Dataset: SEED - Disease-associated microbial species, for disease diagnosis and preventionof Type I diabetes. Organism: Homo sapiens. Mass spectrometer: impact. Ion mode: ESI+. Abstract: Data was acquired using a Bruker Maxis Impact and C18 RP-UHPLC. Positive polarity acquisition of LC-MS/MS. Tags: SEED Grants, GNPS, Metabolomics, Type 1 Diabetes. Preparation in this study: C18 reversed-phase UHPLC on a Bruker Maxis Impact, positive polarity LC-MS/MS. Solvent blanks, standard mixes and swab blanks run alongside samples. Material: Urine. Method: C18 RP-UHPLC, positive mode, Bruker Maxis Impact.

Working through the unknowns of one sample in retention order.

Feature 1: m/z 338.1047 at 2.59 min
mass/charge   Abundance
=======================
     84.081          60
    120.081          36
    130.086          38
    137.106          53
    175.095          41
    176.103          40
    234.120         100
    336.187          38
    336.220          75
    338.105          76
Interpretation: Low-mass fragments fit 84.081 C5H10N+. Commonly read as 84.081 (lysine or pipecolate immonium), though other structures fit.

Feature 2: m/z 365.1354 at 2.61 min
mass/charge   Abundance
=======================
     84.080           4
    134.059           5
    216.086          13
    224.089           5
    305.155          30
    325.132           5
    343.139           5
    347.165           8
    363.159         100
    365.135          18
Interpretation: Tentative composition C20H22NaO5+. This ion alone may not settle the call. Much of the strong signal is not assigned to this ion.

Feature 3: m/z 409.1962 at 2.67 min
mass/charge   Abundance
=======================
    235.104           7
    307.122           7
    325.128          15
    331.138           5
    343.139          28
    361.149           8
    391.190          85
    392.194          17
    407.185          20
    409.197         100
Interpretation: Precursor loses H2O to 391.190. Ranked ion formulas (unconfirmed): C20H29N2O7+ (score 0.10, explains 92%).

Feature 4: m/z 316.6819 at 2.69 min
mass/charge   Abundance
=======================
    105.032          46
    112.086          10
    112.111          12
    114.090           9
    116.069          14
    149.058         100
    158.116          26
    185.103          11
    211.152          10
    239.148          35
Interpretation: Low-mass fragments fit 116.069 C5H10NO2+, 112.111 C7H14N+.

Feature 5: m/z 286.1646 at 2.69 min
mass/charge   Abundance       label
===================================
    126.054          16 C6H8NO2+ (C8H16O3 lost)
    128.069          10 C6H10NO2+ (C8H14O3 lost)
    144.064          52 C6H10NO3+ (C8H14O2 lost)
    154.049           8 C7H8NO3+ (C7H16O2 lost)
    172.059         100 C7H10NO4+ (C7H14O lost)
    173.063           9
    177.042          13
    195.053          19
    225.089          11
    240.160           9 C13H22NO3+ (CH2O2 lost)
Interpretation: Ion C14H24NO5+, likely [M+H]+ of C14H23NO5; structure open. This scan alone may not settle the call.

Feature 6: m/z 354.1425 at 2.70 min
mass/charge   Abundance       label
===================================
    130.064          77    C9H8N+
    134.058          38   C8H8NO+
    150.054         100  C8H8NO2+
    152.069          92 C8H10NO2+
    163.085          48 C9H11N2O+ (C10H9NO3 lost)
    174.065          38 C9H8N3O+ (C10H12O3 lost)
    207.074          33 C10H11N2O3+ (C9H9NO lost)
    225.086          38 C10H13N2O4+ (C9H7N lost)
    249.100          38 C16H13N2O+ (C3H7NO3 lost)
    281.126          36 C17H17N2O2+ (C2H3NO2 lost)
Interpretation: Ion C19H20N3O4+, likely [M+H]+ of C19H19N3O4; structure open.
Possible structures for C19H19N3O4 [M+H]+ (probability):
  0.46 Cc1ncc(CO)c(C2NC(C(=O)O)Cc3c2[nH]c2ccccc32)c1O
  0.09 Cc1ncc(CO)c(C=NC(Cc2c[nH]c3ccccc23)C(=O)O)c1O
  0.03 O=C(O)C1=CC(=CC=NC(Cc2c[nH]c3ccccc23)C(=O)O)CCN1
  0.42 other

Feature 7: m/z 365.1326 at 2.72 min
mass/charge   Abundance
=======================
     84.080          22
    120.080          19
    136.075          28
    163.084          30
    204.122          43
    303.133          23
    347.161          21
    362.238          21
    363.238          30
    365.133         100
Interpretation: Low-mass fragments fit 84.080 C5H10N+. Commonly read as 84.080 (lysine or pipecolate immonium), though other structures fit.

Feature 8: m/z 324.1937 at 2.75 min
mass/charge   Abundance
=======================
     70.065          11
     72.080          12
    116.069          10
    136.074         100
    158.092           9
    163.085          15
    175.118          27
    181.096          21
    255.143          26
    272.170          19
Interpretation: Low-mass fragments fit 116.069 C5H10NO2+, 72.080 C4H10N+, 70.065 C4H8N+.

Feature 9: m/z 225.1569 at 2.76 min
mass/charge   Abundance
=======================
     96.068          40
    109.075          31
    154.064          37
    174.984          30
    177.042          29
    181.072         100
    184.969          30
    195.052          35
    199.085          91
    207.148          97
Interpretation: The ion is C12H21N2O2+. This scan alone may not settle the call. Much of the strong signal is not assigned to this ion.

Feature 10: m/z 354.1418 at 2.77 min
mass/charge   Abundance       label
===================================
    130.064          63    C9H8N+
    150.054          90  C8H8NO2+
    152.069         100 C8H10NO2+
    163.085          53 C9H11N2O+ (C10H9NO3 lost)
    225.086          27 C10H13N2O4+ (C9H7N lost)
    249.100          30 C16H13N2O+ (C3H7NO3 lost)
    275.115          25 C18H15N2O+ (CH5NO3 lost)
    279.110          25 C17H15N2O2+ (C2H5NO2 lost)
    281.127          35 C17H17N2O2+ (C2H3NO2 lost)
    293.125          22 C18H17N2O2+ (CH3NO2 lost)
Interpretation: Ion C19H20N3O4+, likely [M+H]+ of C19H19N3O4; structure open.
Possible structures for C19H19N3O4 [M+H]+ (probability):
  0.46 Cc1ncc(CO)c(C2NC(C(=O)O)Cc3c2[nH]c2ccccc32)c1O
  0.09 Cc1ncc(CO)c(C=NC(Cc2c[nH]c3ccccc23)C(=O)O)c1O
  0.03 O=C(O)C1=CC(=CC=NC(Cc2c[nH]c3ccccc23)C(=O)O)CCN1
  0.42 other

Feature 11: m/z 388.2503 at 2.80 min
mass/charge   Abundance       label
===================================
     89.059         100   C4H9O2+
     90.063           5
    116.069           5
    133.084          81  C6H13O3+
    134.088           7
    159.034           5
    177.043           5
    177.111          25  C8H17O4+
    195.053          12
    371.225           9 C16H35O9+ (NH3 lost)
Interpretation: [M+NH4]+ of C16H34O9, probably Octaethylene glycol, OCCOCCOCCOCCOCCOCCOCCOCCO. Class: Organooxygen compounds.
Possible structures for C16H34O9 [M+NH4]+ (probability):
  0.85 Octaethylene glycol, OCCOCCOCCOCCOCCOCCOCCOCCO
  0.15 other

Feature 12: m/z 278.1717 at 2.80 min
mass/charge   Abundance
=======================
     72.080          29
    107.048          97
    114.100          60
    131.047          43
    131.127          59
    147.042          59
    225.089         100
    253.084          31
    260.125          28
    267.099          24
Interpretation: Low-mass fragments fit 131.127 C5H15N4+, 114.100 C5H12N3+, 72.080 C4H10N+.

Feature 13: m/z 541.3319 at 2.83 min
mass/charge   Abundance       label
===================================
    112.111           8   C7H14N+
    129.137          14  C7H17N2+
    191.069          65 C11H11O3+
    192.072           9
    248.126          11
    362.241           8 C20H32N3O3+ (C10H13NO2 lost)
    377.251          30
    378.255           8
    539.260          10
    541.332         100 precursor
Interpretation: Ion C30H45N4O5+, likely [M+H]+ of C30H44N4O5; structure open.

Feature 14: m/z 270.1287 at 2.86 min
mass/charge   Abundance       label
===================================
     84.080          26 C5H10N+ (C8H10O5 lost)
    107.048          87 C7H7O+ (C6H13NO4 lost)
    112.111          34 C7H14N+ (C6H6O5 lost)
    150.065          32
    155.117          43
    159.031          30
    177.043          45
    195.053         100
    265.121          55
    270.129          48
Interpretation: Tentative composition C13H20NO5+. This scan alone may not settle the call.

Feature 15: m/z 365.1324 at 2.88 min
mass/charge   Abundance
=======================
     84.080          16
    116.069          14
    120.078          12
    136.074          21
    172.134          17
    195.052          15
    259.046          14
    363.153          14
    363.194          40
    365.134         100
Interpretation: Low-mass fragments fit 116.069 C5H10NO2+, 84.080 C5H10N+. Commonly read as 84.080 (lysine or pipecolate immonium), though other structures fit.

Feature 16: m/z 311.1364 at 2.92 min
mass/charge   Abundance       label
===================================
    107.048          56    C7H7O+
    130.063         100 C9H8N+ (C9H11NO3 lost)
    137.059          11 C8H9O2+ (C10H10N2O lost)
    144.080          14 C10H10N+ (C8H9NO3 lost)
    146.059          36 C9H8NO+ (C9H11NO2 lost)
    188.069          69 C11H10NO2+ (C7H9NO lost)
    206.096          16 C15H12N+ (C3H7NO3 lost)
    234.089          65 C16H12NO+ (C2H7NO2 lost)
    235.093          12
    294.110          14 C18H16NO3+ (NH3 lost)
Interpretation: [M+H]+ of C18H18N2O3; a weak lead is O=C(O)C(Cc1c[nH]c2ccccc12)NCc1ccc(O)cc1 or something close to it.
Possible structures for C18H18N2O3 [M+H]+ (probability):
  0.28 O=C(O)C(Cc1c[nH]c2ccccc12)NCc1ccc(O)cc1
  0.04 O=C(O)C(Cc1c[nH]c2ccccc12)NCc1ccccc1O
  0.68 other

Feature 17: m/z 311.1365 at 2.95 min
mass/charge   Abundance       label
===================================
    107.048          70    C7H7O+
    130.064         100 C9H8N+ (C9H11NO3 lost)
    144.080          18 C10H10N+ (C8H9NO3 lost)
    146.058          33 C9H8NO+ (C9H11NO2 lost)
    158.058          11 C10H8NO+ (C8H11NO2 lost)
    188.069          68 C11H10NO2+ (C7H9NO lost)
    200.068          12 C12H10NO2+ (C6H9NO lost)
    206.095          17 C15H12N+ (C3H7NO3 lost)
    234.089          62 C16H12NO+ (C2H7NO2 lost)
    235.094          15
Interpretation: [M+H]+ of C18H18N2O3; a weak lead is O=C(O)C(Cc1c[nH]c2ccccc12)NCc1ccc(O)cc1 or something close to it.
Possible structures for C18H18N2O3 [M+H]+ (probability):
  0.28 O=C(O)C(Cc1c[nH]c2ccccc12)NCc1ccc(O)cc1
  0.04 O=C(O)C(Cc1c[nH]c2ccccc12)NCc1ccccc1O
  0.68 other

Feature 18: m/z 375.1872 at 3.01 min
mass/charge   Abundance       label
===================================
     84.080          44   C5H10N+
    168.079          28  C12H10N+
    186.090          40 C12H12NO+ (C8H15NO4 lost)
    224.140          45
    252.135          68
    270.146          30
    285.157          38 C17H21N2O2+ (C3H6O3 lost)
    312.156          51 C19H22NO3+ (CH5NO2 lost)
    315.166         100 C18H23N2O3+ (C2H4O2 lost)
    375.188          36 precursor
Interpretation: Ion C20H27N2O5+, likely [M+H]+ of C20H26N2O5; structure open.

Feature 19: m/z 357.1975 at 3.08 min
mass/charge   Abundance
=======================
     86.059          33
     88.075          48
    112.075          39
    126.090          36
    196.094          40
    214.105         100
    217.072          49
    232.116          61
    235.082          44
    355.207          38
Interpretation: Low-mass fragments fit 88.075 C4H10NO+, 86.059 C4H8NO+.

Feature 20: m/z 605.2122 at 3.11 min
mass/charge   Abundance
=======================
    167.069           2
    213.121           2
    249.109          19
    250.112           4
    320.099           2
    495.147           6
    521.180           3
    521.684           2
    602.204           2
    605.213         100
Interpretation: [M+Na]+ of C28H38O13; a weak lead is COc1cc(C2c3c(cc(OC)c(OC)c3O)CC(CO)C2COC2OC(CO)C(O)C(O)C2O)cc(OC)c1O or something close to it.
Possible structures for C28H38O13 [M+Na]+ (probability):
  0.30 Lyoniresinol 9'-glucoside, COc1cc(C2c3c(cc(OC)c(O)c3OC)CC(CO)C2COC2OC(CO)C(O)C(O)C2O)cc(OC)c1O
  0.13 Lyoniresinol 9-glucoside, COc1cc(C2c3c(cc(OC)c(O)c3OC)CC(COC3OC(CO)C(O)C(O)C3O)C2CO)cc(OC)c1O
  0.08 COc1cc(C2c3c(cc(OC)c(OC)c3O)CC(CO)C2COC2OC(CO)C(O)C(O)C2O)cc(OC)c1O
  0.08 COc1cc(C2c3cc(OC)c(OC4OC(CO)C(O)C(O)C4O)c(OC)c3CC(CO)C2CO)cc(OC)c1O
  0.41 other

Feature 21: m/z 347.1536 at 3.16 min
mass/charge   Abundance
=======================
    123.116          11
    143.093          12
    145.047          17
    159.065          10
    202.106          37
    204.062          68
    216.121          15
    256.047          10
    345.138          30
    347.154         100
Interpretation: Not annotated.

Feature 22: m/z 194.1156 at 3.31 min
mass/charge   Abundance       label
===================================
     93.069          20 C7H9+ (C4H7NO2 lost)
     95.084          25 C7H11+ (C4H5NO2 lost)
     96.080          22 C6H10N+ (C5H6O2 lost)
    105.069          18 C8H9+ (C3H7NO2 lost)
    110.058          29 C6H8NO+ (C5H8O lost)
    124.111          35 C8H14N+ (C3H2O2 lost)
    130.062          20
    136.072          21
    138.126         100 C9H16N+ (C2O2 lost)
    166.121          49 C10H16NO+ (CO lost)
Interpretation: Tentative composition C11H16NO2+.

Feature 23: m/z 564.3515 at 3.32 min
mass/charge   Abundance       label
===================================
     89.059          45   C4H9O2+
    133.085          77  C6H13O3+
    180.100          52 C10H14NO2+
    181.048          28   C9H9O4+
    267.155         100
    275.125          27 C16H19O4+
    293.135          39
    335.151          40
    337.103          39
    561.156          31
Interpretation: The ion is C24H54NO13+. This scan alone may not settle the call.

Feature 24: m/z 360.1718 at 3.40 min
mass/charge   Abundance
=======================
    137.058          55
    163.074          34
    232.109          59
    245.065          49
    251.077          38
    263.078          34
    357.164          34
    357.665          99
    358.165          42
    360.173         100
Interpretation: Likely metal adduct ion.

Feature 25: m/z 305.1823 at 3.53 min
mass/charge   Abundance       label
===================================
     83.084           3
    120.079           7 C8H10N+ (C9H15NO3 lost)
    121.086           8 C5H13O3+ (C12H12N2 lost)
    126.090           4 C7H12NO+ (C10H13NO2 lost)
    138.090          11 C8H12NO+ (C9H13NO2 lost)
    162.090           4
    180.100         100 C10H14NO2+ (C7H11NO lost)
    181.104           9
Interpretation: The ion is C17H25N2O3+. This scan alone may not settle the call.

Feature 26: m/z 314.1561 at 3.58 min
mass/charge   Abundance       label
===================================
     83.084          37    C6H11+
    105.032           8    C7H5O+
    126.090         100 C7H12NO+ (C8H12O5 lost)
    127.093           7
    149.058          19 C9H9O2+ (C6H15NO4 lost)
    194.115           9 C11H16NO2+ (C4H8O4 lost)
    196.131          19 C11H18NO2+ (C4H6O4 lost)
    208.131          13 C12H18NO2+ (C3H6O4 lost)
    236.125          27
    250.141           7
Interpretation: Tentative composition C15H24NO6+.

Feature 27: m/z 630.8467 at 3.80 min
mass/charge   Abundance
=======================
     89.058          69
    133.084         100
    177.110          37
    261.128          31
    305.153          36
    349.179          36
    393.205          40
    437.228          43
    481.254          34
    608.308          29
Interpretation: Low-mass fragments fit 89.058 C4H9O2+. Commonly read as 89.058 (polyethylene glycol unit), though other structures fit.

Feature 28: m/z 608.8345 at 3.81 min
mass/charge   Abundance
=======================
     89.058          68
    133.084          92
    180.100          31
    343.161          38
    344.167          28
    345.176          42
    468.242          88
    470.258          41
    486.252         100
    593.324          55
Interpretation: Low-mass fragments fit 89.058 C4H9O2+. Commonly read as 89.058 (polyethylene glycol unit), though other structures fit.

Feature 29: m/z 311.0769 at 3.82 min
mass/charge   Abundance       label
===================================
     92.048          21    C6H6N+
    108.043          39   C6H6NO+
    154.059          12 C6H8N3O2+ (C6H7NO2S lost)
    155.067           8
    156.010          42
    156.075         100 C6H10N3O2+ (C6H5NO2S lost)
    173.057           8 C6H9N2O4+ (C6H6N2S lost)
    218.020           8
    245.100          12 C12H13N4O2+ (H2O2S lost)
    311.077          19 precursor
Interpretation: [M+H]+ of C12H14N4O4S, probably Sulfadimethoxine, COc1cc(NS(=O)(=O)c2ccc(N)cc2)nc(OC)n1. Class: Benzene and substituted derivatives.
Possible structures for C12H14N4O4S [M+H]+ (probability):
  0.79 Sulfadimethoxine, COc1cc(NS(=O)(=O)c2ccc(N)cc2)nc(OC)n1
  0.09 sulphamoprine, COc1cc(OC)nc(NS(=O)(=O)c2ccc(N)cc2)n1
  0.05 Sulfadoxine, COc1ncnc(NS(=O)(=O)c2ccc(N)cc2)c1OC
  0.07 other

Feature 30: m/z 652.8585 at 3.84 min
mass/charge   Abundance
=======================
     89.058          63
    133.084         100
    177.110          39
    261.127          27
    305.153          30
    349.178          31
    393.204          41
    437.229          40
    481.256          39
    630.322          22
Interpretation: Low-mass fragments fit 89.058 C4H9O2+. Commonly read as 89.058 (polyethylene glycol unit), though other structures fit.

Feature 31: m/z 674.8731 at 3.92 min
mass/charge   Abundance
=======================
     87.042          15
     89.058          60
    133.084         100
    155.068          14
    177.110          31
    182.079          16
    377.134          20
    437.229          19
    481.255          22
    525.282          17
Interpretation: Low-mass fragments fit 89.058 C4H9O2+, 87.042 C4H7O2+. Commonly read as 89.058 (polyethylene glycol unit), though other structures fit.

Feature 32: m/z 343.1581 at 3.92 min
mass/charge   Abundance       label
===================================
    105.033          15    C7H5O+
    163.074          19
    180.100           8
    212.105           7
    252.053           8
    270.060          11
    280.166           8
    298.177          12
    315.163           9
    343.159         100 precursor
Interpretation: Ion C17H24N2NaO4+, likely [M+Na]+ of C17H24N2O4; structure open. This ion alone may not settle the call.

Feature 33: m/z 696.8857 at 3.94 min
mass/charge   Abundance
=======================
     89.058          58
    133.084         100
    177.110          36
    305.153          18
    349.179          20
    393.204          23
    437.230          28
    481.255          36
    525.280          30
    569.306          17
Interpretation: Low-mass fragments fit 89.058 C4H9O2+. Commonly read as 89.058 (polyethylene glycol unit), though other structures fit.

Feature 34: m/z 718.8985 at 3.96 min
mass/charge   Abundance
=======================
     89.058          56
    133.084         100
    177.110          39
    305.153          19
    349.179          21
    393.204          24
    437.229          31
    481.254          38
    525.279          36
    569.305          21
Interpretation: Low-mass fragments fit 89.058 C4H9O2+. Commonly read as 89.058 (polyethylene glycol unit), though other structures fit.
